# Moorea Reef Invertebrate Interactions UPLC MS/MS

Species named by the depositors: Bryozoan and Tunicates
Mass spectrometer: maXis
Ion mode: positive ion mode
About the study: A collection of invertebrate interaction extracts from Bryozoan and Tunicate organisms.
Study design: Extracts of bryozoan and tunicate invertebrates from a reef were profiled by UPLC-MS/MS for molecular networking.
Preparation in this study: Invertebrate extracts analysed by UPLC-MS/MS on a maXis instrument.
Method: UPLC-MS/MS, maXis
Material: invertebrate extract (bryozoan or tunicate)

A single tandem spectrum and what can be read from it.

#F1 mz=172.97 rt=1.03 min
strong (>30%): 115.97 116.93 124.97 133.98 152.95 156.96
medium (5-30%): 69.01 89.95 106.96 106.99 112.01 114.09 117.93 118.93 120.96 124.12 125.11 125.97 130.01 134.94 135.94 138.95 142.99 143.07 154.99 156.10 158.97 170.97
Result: Likely inorganic or metal-containing ion.
